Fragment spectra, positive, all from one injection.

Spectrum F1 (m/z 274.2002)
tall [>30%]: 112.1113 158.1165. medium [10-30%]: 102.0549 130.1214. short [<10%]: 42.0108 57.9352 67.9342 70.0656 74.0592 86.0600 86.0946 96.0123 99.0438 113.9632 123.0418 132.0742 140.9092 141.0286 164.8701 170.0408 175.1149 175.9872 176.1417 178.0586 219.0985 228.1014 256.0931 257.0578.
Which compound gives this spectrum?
Tentative composition C14H28NO4+. Class: Carboxylic acids and derivatives. Estimated probability 0.57.
Peak formulas, by exact mass: 70.0656 C4H8N+ | 86.0600 C4H8NO+ | 102.0549 C4H8NO2+ | 112.1113 C7H14N+ | 130.1214 C7H16NO+ | 158.1165 C8H16NO2+

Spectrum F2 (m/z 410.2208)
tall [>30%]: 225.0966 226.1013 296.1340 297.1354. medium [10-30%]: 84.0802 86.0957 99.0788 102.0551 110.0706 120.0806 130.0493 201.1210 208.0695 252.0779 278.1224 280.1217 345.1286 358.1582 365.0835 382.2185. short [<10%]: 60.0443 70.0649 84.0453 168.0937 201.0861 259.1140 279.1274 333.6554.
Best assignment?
Fragments with one fitting formula: 130.0493 C5H8NO3+, 120.0806 C8H10N+, 110.0706 C5H8N3+, 102.0551 C4H8NO2+, 86.0957 C5H12N+, 84.0802 C5H10N+, 84.0453 C4H6NO+, 70.0649 C4H8N+, 60.0443 C2H6NO+.

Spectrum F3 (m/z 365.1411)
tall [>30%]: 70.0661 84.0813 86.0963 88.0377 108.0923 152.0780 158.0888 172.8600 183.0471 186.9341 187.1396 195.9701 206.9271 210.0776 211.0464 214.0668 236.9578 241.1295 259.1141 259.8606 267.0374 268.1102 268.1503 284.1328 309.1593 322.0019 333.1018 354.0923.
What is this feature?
Fragments with one fitting formula: 86.0963 C5H12N+, 84.0813 C5H10N+, 70.0661 C4H8N+.

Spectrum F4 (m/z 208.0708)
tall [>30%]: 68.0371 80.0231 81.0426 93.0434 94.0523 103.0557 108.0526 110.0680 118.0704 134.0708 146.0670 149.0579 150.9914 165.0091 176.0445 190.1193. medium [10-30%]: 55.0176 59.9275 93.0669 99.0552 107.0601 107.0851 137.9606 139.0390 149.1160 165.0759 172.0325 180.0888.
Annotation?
Mass differences fit CH4O to 176.0445, C2H2O3 to 134.0708. Fragments with one fitting formula: 107.0601 C6H7N2+, 99.0552 C4H7N2O+, 80.0231 C3H2N3+, 55.0176 C3H3O+.

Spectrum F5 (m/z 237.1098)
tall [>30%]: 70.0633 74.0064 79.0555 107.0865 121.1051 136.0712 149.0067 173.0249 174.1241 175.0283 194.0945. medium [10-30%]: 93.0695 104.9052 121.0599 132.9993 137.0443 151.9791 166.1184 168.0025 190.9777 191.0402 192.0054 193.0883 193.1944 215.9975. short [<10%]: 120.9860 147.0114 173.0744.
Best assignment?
Fragments with one fitting formula: 107.0865 C8H11+, 93.0695 C7H9+.

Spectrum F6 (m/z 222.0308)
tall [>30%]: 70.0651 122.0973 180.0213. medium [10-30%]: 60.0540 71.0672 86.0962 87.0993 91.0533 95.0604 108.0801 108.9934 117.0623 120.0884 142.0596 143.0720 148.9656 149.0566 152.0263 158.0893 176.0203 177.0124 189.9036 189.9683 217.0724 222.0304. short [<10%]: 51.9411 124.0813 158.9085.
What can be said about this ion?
Unassigned.

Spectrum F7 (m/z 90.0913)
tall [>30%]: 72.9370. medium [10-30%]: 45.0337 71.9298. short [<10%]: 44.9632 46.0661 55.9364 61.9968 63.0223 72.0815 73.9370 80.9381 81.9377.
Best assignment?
Ion formula C4H12NO+; adduct and structure open. Some main peaks are unassigned, so the spectrum may be mixed.

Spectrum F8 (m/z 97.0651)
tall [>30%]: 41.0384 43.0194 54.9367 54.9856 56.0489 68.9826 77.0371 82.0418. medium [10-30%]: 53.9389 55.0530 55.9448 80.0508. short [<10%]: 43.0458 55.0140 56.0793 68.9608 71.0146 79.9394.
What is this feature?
Tentative composition C6H9O+. The call may need more than this one scan. Some main peaks are unassigned, so the spectrum may be mixed.

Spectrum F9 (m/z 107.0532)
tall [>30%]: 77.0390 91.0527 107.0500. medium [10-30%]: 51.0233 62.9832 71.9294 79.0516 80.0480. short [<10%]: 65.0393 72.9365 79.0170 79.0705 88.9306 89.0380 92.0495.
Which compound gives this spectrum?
No annotation.

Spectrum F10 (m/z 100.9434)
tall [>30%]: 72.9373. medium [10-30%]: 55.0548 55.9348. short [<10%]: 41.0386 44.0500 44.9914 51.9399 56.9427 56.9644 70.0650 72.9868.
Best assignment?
No confident match or formula.

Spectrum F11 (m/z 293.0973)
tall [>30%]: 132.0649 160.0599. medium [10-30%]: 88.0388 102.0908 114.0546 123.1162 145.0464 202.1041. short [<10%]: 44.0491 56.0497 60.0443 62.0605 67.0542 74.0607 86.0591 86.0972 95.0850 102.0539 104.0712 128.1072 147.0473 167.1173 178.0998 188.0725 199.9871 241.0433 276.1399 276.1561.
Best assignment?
[M+H]+ of C10H16N2O8, probably EDTA, O=C(O)CN(CCN(CC(=O)O)CC(=O)O)CC(=O)O. Class: Carboxylic acids and derivatives. Estimated probability 0.89.
Possible structures for C10H16N2O8 [M+H]+ (probability): EDTA, O=C(O)CN(CCN(CC(=O)O)CC(=O)O)CC(=O)O 0.89 | not listed 0.11
Peak formulas, by exact mass: 44.0491 C2H6N+ | 56.0497 C3H6N+ | 60.0443 C2H6NO+ | 62.0605 C2H8NO+ | 74.0607 C3H8NO+ | 88.0388 C3H6NO2+ | 102.0539 C4H8NO2+ | 102.0908 C5H12NO+ | 104.0712 C4H10NO2+ | 114.0546 C5H8NO2+ | 123.1162 C9H15+ | 128.1072 C7H14NO+ | 132.0649 C5H10NO3+ | 160.0599 C6H10NO4+ from *CCN(CC(=O)O)CC(=O)O

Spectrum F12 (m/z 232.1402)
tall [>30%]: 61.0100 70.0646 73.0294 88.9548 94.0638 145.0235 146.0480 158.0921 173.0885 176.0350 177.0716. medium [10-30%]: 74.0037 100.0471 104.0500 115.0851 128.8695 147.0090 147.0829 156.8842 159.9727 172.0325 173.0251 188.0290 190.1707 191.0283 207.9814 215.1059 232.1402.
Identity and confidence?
Fragments with one fitting formula: 70.0646 C4H8N+.

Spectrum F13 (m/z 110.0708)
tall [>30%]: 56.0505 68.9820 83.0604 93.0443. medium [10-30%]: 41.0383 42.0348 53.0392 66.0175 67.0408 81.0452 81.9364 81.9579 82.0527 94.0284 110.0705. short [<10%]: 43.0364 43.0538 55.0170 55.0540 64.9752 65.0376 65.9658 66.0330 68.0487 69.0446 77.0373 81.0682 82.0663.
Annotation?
C5H8N3+; most likely C5H7N3 as [M+H]+. No structure assigned. Estimated probability 0.91.
Possible structures for C5H7N3 [M+H]+ (probability): 2-(1H-imidazol-5-yl)ethenamine, NC=Cc1cnc[nH]1 0.13 | 3,4-diaminopyridine, N=c1cc[nH]cc1N 0.05 | not listed 0.82
Peak formulas, by exact mass: 41.0383 C3H5+ (loss of C2H3N3) | 42.0348 C2H4N+ (loss of C3H4N2) | 43.0538 C3H7+ (loss of C2HN3) | 53.0392 C4H5+ (loss of CH3N3) | 55.0540 C4H7+ (loss of CHN3) | 56.0505 C3H6N+ (loss of C2H2N2) | 68.0487 C4H6N+ (loss of CH2N2) | 69.0446 C3H5N2+ (loss of C2H3N) | 81.0452 C4H5N2+ (loss of CH3N) | 83.0604 C4H7N2+ (loss of HCN) | 93.0443 C5H5N2+ (loss of NH3) | 110.0705 C5H8N3+ precursor

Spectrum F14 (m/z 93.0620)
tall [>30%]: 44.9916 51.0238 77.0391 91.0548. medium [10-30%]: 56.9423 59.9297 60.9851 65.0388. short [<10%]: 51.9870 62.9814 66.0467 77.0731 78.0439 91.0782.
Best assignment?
No confident match or formula.

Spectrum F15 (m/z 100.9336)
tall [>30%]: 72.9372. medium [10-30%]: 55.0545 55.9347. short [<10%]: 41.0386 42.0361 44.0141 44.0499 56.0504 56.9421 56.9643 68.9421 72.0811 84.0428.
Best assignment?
Not annotated.

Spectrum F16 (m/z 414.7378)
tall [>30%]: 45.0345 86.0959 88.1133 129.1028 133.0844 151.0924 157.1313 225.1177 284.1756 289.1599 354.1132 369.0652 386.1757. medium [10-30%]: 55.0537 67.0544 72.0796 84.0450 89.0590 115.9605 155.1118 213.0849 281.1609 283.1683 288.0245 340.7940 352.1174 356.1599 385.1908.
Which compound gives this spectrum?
Fragments with one fitting formula: 129.1028 C6H13N2O+, 89.0590 C4H9O2+, 86.0959 C5H12N+, 84.0450 C4H6NO+, 72.0796 C4H10N+, 67.0544 C5H7+, 55.0537 C4H7+, 45.0345 C2H5O+.

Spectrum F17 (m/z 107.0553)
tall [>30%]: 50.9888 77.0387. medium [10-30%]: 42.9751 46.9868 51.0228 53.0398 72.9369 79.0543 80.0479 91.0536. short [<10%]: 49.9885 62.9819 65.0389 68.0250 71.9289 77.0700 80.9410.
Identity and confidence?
Unassigned.

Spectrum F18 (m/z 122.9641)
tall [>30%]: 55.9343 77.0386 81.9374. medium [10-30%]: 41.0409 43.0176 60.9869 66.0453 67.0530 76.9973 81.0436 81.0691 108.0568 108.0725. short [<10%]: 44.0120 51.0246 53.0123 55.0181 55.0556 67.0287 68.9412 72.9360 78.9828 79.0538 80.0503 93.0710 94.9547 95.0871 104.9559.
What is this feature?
Probably not a sample metabolite as such: iron adduct ion, FeC3H3N2+. Estimated probability 0.94.

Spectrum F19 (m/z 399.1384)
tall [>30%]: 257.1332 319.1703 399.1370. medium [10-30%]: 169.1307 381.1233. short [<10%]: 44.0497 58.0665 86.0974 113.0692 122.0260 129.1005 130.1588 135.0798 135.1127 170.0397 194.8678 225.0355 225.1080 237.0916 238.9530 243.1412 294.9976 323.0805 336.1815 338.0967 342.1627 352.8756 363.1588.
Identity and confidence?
Mass differences fit HPO3 to 319.1703. Fragments with one fitting formula: 130.1588 C8H20N+, 86.0974 C5H12N+.

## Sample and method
Species: Homo sapiens
Mass spectrometer: 6545 Q-TOF LC/MS
Study: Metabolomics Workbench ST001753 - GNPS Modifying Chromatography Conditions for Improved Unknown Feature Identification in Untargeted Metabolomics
Keywords: GNPS
Repository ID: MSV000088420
